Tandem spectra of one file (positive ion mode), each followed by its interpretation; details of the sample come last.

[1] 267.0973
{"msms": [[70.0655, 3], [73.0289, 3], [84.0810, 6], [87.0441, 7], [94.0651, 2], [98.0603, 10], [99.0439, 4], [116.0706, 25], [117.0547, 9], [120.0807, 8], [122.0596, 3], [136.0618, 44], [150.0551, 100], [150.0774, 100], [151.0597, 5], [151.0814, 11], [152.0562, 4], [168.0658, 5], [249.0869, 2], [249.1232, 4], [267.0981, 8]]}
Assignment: Fragments with one fitting formula: 168.0658 C8H10NO3+, 150.0774 C6H8N5+, 136.0618 C5H6N5+, 120.0807 C8H10N+, 117.0547 C5H9O3+, 116.0706 C5H10NO2+, 98.0603 C5H8NO+, 87.0441 C4H7O2+, 84.0810 C5H10N+. No formula scored well. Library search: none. It comes off at 29 s.

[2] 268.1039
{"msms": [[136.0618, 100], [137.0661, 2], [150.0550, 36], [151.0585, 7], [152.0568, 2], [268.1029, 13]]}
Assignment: [M+H]+ of C10H13N5O4, probably Adenosine, Nc1ncnc2c1ncn2C1OC(CO)C(O)C1O. Confidence 0.76. It comes off at 23 s.
Assigned peaks: m/z 136.0618 C5H6N5+ protonated adenine | m/z 150.0550 C8H8NO2+ | m/z 268.1029 precursor
Candidates for C10H13N5O4 [M+H]+, with the chance of each: Adenosine, Nc1ncnc2c1ncn2C1OC(CO)C(O)C1O 0.76 | none of these 0.24

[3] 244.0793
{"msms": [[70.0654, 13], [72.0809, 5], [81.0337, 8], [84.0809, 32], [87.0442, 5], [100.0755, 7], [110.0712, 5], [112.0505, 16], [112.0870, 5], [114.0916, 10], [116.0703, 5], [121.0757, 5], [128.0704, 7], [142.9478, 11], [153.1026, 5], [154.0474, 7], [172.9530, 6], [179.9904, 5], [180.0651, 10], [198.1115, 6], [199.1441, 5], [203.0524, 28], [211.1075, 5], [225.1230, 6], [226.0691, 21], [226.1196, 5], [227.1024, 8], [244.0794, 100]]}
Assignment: Ion C8H15NNaO6+, likely [M+Na]+ of C8H15NO6; structure open. This scan alone may not settle the call. Confidence 0.76. It comes off at 19 s.
Assigned peaks: m/z 70.0654 C4H8N+ | m/z 72.0809 C4H10N+ | m/z 81.0337 C5H5O+ | m/z 84.0809 C5H10N+ | m/z 87.0442 C4H7O2+ | m/z 100.0755 C5H10NO+ | m/z 114.0916 C6H12NO+ | m/z 116.0703 C5H10NO2+ | m/z 128.0704 C6H10NO2+ | m/z 154.0474 C5H9NNaO3+ loss of C3H6O3 | m/z 203.0524 C6H12NaO6+ loss of C2H3N | m/z 226.0691 C8H13NNaO5+ loss of H2O | m/z 244.0794 precursor

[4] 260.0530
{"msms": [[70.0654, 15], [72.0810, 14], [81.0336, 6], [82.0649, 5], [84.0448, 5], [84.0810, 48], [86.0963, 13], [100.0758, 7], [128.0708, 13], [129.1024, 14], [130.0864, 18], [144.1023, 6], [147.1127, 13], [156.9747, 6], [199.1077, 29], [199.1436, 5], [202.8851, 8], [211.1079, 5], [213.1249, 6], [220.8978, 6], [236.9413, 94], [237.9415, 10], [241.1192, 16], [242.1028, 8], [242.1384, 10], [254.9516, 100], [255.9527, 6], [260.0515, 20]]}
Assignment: Fragments with one fitting formula: 100.0758 C5H10NO+, 84.0448 C4H6NO+, 81.0336 C5H5O+, 72.0810 C4H10N+, 70.0654 C4H8N+. No formula scored well. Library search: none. It comes off at 18 s.

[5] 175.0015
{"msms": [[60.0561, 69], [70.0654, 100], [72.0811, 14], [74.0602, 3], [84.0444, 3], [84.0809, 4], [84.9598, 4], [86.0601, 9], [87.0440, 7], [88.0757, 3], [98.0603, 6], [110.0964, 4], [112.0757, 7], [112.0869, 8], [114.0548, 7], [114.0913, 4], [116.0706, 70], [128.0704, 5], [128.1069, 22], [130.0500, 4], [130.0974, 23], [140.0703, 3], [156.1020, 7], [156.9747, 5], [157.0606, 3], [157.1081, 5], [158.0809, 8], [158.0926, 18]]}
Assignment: No formula scored well. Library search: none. It comes off at 20 s.

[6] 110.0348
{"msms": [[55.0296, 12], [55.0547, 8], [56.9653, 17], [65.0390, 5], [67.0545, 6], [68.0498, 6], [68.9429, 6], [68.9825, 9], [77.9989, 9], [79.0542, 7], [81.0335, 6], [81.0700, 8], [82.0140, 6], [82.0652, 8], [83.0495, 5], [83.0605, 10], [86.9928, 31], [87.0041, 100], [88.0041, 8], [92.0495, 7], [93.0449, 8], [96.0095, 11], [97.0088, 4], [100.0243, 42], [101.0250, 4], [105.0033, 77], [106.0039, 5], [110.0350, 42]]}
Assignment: The ion is C4H4N3O+. May be an in-source fragment. Some main peaks are unassigned, so the spectrum may be mixed. It comes off at 25 s.

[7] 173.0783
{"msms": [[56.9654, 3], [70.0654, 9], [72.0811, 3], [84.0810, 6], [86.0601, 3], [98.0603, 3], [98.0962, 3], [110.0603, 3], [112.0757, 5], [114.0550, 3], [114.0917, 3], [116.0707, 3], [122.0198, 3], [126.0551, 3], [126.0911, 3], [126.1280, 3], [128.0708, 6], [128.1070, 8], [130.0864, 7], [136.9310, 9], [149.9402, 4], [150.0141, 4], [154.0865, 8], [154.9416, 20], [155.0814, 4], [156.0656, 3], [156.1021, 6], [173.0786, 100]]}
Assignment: Likely inorganic or metal-containing ion. This scan alone may not settle the call. Confidence 0.78. It comes off at 24 s.

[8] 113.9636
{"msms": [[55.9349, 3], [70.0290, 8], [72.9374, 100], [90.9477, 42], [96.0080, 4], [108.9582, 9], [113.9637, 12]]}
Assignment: Reads as iron adduct ion (FeC2H4NO+). Confidence 0.97. It comes off at 27 s.

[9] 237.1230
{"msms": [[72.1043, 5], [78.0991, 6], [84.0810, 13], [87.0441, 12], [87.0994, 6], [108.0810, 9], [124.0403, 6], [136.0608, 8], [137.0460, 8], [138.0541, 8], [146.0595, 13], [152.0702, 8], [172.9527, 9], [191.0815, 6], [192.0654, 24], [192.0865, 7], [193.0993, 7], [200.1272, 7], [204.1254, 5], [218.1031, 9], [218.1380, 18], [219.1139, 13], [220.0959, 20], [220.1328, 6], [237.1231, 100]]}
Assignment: The ion is C12H17N2O3+. It comes off at 27 s.

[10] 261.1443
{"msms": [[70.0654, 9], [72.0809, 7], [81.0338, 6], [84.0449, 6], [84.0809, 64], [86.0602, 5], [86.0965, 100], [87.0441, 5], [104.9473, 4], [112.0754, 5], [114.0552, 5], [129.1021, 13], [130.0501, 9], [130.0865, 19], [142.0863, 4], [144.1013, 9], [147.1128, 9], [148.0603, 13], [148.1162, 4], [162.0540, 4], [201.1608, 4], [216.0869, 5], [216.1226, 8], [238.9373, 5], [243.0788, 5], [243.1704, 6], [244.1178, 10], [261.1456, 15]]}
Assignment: Likely Leu-Glu, CC(C)CC(N)C(=O)NC(CCC(=O)O)C(=O)O or a close isomer (C11H20N2O5, [M+H]+). Confidence 0.75. It comes off at 25 s.
Assigned peaks: m/z 70.0654 C4H8N+ | m/z 72.0809 C4H10N+ | m/z 81.0338 C5H5O+ | m/z 84.0449 C4H6NO+ | m/z 84.0809 C5H10N+ | m/z 86.0602 C4H8NO+ | m/z 86.0965 C5H12N+ | m/z 87.0441 C4H7O2+ | m/z 112.0754 C6H10NO+ | m/z 114.0552 C5H8NO2+ | m/z 129.1021 C6H13N2O+ | m/z 130.0501 C5H8NO3+ | m/z 130.0865 C6H12NO2+ | m/z 142.0863 C7H12NO2+ | m/z 144.1013 C7H14NO2+ | m/z 147.1128 C6H15N2O2+ | m/z 148.0603 C5H10NO4+ | m/z 162.0540 C9H8NO2+ loss of C2H13NO3 | m/z 216.0869 C9H14NO5+ loss of C2H7N | m/z 216.1226 C10H18NO4+ loss of CH3NO | m/z 244.1178 C11H18NO5+ loss of NH3 | m/z 261.1456 precursor
Candidates for C11H20N2O5 [M+H]+, with the chance of each: Leu-Glu, CC(C)CC(N)C(=O)NC(CCC(=O)O)C(=O)O 0.18 | Isoleucylglutamate, CCC(C)C(N)C(=O)NC(CCC(=O)O)C(=O)O 0.04 | none of these 0.78

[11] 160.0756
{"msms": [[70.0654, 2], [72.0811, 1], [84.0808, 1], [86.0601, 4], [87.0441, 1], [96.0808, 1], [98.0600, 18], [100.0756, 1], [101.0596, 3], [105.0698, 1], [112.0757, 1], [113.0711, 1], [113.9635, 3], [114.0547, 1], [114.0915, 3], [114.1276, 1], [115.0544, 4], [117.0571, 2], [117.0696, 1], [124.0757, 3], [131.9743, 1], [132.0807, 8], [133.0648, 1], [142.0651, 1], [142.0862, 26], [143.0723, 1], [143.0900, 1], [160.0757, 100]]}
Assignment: The ion is C10H10NO+. It comes off at 26 s.

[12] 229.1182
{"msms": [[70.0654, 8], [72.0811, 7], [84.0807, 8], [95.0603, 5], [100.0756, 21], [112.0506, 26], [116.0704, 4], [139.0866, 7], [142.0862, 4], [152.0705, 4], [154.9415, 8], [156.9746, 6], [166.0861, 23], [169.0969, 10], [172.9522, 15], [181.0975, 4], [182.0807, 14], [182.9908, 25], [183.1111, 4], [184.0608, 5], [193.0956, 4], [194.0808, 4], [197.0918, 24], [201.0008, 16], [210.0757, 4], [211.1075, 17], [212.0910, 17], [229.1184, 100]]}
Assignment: Tentative composition C10H17N2O4+. Confidence 0.85. It comes off at 19 s.
Assigned peaks: m/z 70.0654 C4H8N+ | m/z 72.0811 C4H10N+ | m/z 84.0807 C5H10N+ | m/z 95.0603 C5H7N2+ | m/z 100.0756 C5H10NO+ | m/z 116.0704 C5H10NO2+ | m/z 139.0866 C7H11N2O+ loss of C3H6O3 | m/z 142.0862 C7H12NO2+ loss of C3H5NO2 | m/z 152.0705 C8H10NO2+ loss of C2H7NO2 | m/z 166.0861 C9H12NO2+ loss of CH5NO2 | m/z 169.0969 C8H13N2O2+ loss of C2H4O2 | m/z 181.0975 C9H13N2O2+ loss of CH4O2 | m/z 182.0807 C9H12NO3+ loss of CH5NO | m/z 184.0608 C8H10NO4+ loss of C2H7N | m/z 194.0808 C10H12NO3+ loss of H2O + NH3 | m/z 197.0918 C9H13N2O3+ loss of CH4O | m/z 211.1075 C10H15N2O3+ loss of H2O | m/z 212.0910 C10H14NO4+ loss of NH3 | m/z 229.1184 precursor

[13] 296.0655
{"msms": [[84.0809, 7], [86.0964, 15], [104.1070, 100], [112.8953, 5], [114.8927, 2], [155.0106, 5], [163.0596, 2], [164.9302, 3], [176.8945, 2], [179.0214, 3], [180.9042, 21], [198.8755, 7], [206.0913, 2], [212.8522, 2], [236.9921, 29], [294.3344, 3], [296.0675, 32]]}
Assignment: [M+K]+ of C8H20NO6P, probably Glycero-3-phosphocholine, C[N+](C)(C)CCOP(=O)([O-])OCC(O)CO. Confidence 0.90. It comes off at 17 s.
Assigned peaks: m/z 84.0809 C5H10N+ | m/z 86.0964 C5H12N+ | m/z 104.1070 C5H14NO+ choline | m/z 236.9921 C5H11KO6P+ loss of C3H9N | m/z 296.0675 precursor
Candidates for C8H20NO6P [M+K]+, with the chance of each: Glycero-3-phosphocholine, C[N+](C)(C)CCOP(=O)([O-])OCC(O)CO 0.90 | none of these 0.10

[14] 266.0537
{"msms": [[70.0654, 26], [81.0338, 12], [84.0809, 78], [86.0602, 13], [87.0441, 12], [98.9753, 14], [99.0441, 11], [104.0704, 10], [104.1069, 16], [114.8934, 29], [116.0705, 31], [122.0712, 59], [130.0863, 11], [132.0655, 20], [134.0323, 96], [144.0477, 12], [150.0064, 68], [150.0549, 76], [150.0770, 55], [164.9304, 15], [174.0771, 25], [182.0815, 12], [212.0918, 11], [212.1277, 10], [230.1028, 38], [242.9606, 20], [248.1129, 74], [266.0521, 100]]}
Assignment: [M+K]+ of C9H13N3O4; best candidate, uncertain: Deoxycytidine, N=c1ccn(C2CC(O)C(CO)O2)c(O)n1. This scan alone may not settle the call. Confidence 0.55. It comes off at 18 s.
Assigned peaks: m/z 70.0654 C4H8N+ | m/z 81.0338 C5H5O+ | m/z 84.0809 C5H10N+ | m/z 86.0602 C4H8NO+ | m/z 87.0441 C4H7O2+ | m/z 99.0441 C5H7O2+ | m/z 104.0704 C4H10NO2+ | m/z 116.0705 C5H10NO2+ | m/z 122.0712 C6H8N3+ | m/z 130.0863 C6H12NO2+ | m/z 132.0655 C5H10NO3+ | m/z 150.0064 C4H5KN3O+ | m/z 150.0549 C8H8NO2+ | m/z 150.0770 C5H12NO4+ | m/z 182.0815 C9H12NO3+ loss of HKN2O | m/z 266.0521 precursor
Candidates for C9H13N3O4 [M+K]+, with the chance of each: Deoxycytidine, N=c1ccn(C2CC(O)C(CO)O2)c(O)n1 0.55 | none of these 0.45

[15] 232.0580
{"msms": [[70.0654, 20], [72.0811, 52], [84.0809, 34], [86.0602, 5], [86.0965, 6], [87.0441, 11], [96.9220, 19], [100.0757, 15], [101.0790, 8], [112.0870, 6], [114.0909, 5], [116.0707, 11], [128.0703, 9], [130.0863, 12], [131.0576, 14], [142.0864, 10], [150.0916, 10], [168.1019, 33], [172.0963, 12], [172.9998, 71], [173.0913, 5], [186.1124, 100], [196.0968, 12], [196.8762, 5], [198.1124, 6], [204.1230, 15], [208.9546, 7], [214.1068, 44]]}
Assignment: Tentative composition C7H15KNO5+. This ion alone may not settle the call. It comes off at 17 s.

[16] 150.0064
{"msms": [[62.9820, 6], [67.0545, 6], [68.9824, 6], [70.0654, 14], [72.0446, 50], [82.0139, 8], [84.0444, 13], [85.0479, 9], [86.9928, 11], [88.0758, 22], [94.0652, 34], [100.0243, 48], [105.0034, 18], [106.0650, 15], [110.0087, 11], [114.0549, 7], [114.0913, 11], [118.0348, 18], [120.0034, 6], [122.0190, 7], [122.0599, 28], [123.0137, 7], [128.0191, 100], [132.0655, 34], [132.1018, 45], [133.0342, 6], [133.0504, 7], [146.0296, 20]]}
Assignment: Tentative composition C4H5KN3O+. This ion alone may not settle the call. It comes off at 18 s.

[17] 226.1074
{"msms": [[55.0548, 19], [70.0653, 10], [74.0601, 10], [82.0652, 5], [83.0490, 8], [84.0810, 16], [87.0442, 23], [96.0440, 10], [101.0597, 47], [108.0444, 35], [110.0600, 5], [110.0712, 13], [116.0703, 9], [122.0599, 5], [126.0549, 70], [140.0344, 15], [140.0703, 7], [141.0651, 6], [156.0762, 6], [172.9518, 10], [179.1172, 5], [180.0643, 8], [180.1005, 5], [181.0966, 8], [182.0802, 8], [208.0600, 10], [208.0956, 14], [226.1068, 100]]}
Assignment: Ion C11H16NO4+, likely [M+H]+ of C11H15NO4; structure open. Confidence 0.82. It comes off at 24 s.
Assigned peaks: m/z 55.0548 C4H7+ | m/z 70.0653 C4H8N+ | m/z 74.0601 C3H8NO+ | m/z 82.0652 C5H8N+ | m/z 83.0490 C5H7O+ | m/z 84.0810 C5H10N+ | m/z 87.0442 C4H7O2+ | m/z 96.0440 C5H6NO+ | m/z 101.0597 C5H9O2+ | m/z 108.0444 C6H6NO+ | m/z 110.0600 C6H8NO+ | m/z 116.0703 C5H10NO2+ | m/z 122.0599 C7H8NO+ | m/z 126.0549 C6H8NO2+ | m/z 140.0344 C6H6NO3+ loss of C5H10O | m/z 140.0703 C7H10NO2+ loss of C4H6O2 | m/z 182.0802 C9H12NO3+ loss of C2H4O | m/z 226.1068 precursor

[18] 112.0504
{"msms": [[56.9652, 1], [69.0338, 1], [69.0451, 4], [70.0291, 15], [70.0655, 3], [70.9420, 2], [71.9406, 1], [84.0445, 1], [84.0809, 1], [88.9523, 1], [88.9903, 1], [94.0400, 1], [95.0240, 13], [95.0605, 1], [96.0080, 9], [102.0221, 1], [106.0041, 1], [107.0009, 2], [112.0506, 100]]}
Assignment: [M+H]+ of C4H5N3O, probably Cytosine, N=c1ccnc(O)[nH]1. Likely class: Diazines. Confidence 0.72. It comes off at 22 s.
Assigned peaks: m/z 69.0451 C3H5N2+ loss of HNCO | m/z 70.0291 C3H4NO+ loss of CH2N2 | m/z 94.0400 C4H4N3+ loss of H2O | m/z 95.0240 C4H3N2O+ loss of NH3 | m/z 112.0506 precursor
Candidates for C4H5N3O [M+H]+, with the chance of each: Cytosine, N=c1ccnc(O)[nH]1 0.72 | Isocytosine, Nc1nc(=O)cc[nH]1 0.04 | none of these 0.24

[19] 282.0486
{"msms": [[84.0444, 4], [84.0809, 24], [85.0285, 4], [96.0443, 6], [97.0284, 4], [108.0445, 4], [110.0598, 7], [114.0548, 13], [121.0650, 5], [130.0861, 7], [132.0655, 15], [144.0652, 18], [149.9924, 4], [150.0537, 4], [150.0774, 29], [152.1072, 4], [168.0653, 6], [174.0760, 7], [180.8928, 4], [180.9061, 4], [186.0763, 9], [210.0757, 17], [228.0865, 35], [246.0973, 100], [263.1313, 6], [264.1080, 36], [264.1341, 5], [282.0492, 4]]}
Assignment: Fragments with one fitting formula: 174.0760 C7H12NO4+, 150.0774 C6H8N5+, 144.0652 C6H10NO3+, 132.0655 C5H10NO3+, 130.0861 C6H12NO2+, 114.0548 C5H8NO2+, 96.0443 C5H6NO+. No formula scored well. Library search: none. It comes off at 18 s.

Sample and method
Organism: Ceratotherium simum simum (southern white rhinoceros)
Mass spectrometer: Q Exactive
Run details: sex: female; health: healthy; extract: methanol-water (1:1); material: feces; setting: zoo; method: C18 reverse phase, positive ESI, Q Exactive; latitude and longitude as deposited: 32.88 N, 117.23 W
Study: SD Zoo - Rhino fecal samples 2019
Repository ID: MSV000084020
